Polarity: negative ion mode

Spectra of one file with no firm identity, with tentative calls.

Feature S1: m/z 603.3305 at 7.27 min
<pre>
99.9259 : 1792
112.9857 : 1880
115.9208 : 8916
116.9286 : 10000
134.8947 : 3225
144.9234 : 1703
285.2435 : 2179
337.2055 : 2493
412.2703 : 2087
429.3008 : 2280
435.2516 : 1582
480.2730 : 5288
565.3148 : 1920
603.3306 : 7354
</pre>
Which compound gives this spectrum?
Ion formula C30H52O10P-; adduct and structure open. A better scan would help confirm this.

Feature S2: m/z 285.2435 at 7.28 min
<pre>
237.2224 : 699 (C16H29O- (loss of CH4O2))
239.2382 : 4734 (C16H31O- (loss of CH2O2))
285.2438 : 10000 (precursor)
</pre>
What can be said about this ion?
Ion formula C17H33O3-; adduct and structure open. Class: Fatty Acyls.

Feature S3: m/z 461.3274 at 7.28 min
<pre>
59.0135 : 2386 (C2H3O2-)
159.0665 : 547 (C7H11O4-)
417.3382 : 1812 (C27H45O3- (loss of CO2))
461.3287 : 10000 (precursor)
</pre>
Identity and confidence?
Best ion formula, uncertain: C28H45O5-.

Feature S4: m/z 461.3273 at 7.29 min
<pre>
59.0135 : 8037 (C2H3O2-)
417.3385 : 4919 (C27H45O3- (loss of CO2))
461.3295 : 10000 (precursor)
</pre>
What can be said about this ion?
Best ion formula, uncertain: C28H45O5-.

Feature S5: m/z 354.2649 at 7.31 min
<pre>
57.0342 : 388
84.0454 : 10000 (C4H6NO-)
354.2653 : 9707 (precursor)
</pre>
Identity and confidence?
Ion C20H36NO4-, likely [M-H]- of C20H37NO4; structure open.

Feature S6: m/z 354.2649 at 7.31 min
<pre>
57.0342 : 1034 (C3H5O-)
84.0454 : 10000 (C4H6NO-)
354.2652 : 3247 (precursor)
</pre>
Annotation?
Ion C20H36NO4-, likely [M-H]- of C20H37NO4; structure open.

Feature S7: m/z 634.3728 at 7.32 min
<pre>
115.9207 : 2666
116.9285 : 3040
134.8946 : 952
337.2056 : 2240 (C22H27NO2-•)
399.3268 : 2175 (C27H43O2-)
409.2361 : 2161 (C19H38O7P-)
412.2704 : 1086 (C22H38NO6-)
431.2802 : 1343
443.3167 : 10000 (C28H43O4- (loss of C3H14NO6P))
444.3200 : 3101
565.3148 : 815 (C27H50O10P- (loss of C4H7N))
603.3307 : 3606 (C30H52O10P- (loss of CH5N))
604.3339 : 1230
634.3729 : 4275 (precursor)
</pre>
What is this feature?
Tentatively the lipid PE 26:2;O2 (C31H58NO10P, [M-H]-). A better scan would help confirm this.

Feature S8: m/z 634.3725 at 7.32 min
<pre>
171.1025 : 8286 (C9H15O3-)
255.2329 : 3105 (C16H31O2-)
634.3728 : 10000 (precursor)
</pre>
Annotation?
Ion C31H57NO10P-, likely [M-H]- of C31H58NO10P; structure open. Class: Glycerophospholipids.
Chance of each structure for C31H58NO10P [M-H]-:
- CCCCCCCCCCCCCCCC(=O)OCC(COP(=O)(O)OCCNC=O)OC(=O)CCCCCCCC=O (in silico), p=0.10
- none of these, p=0.90
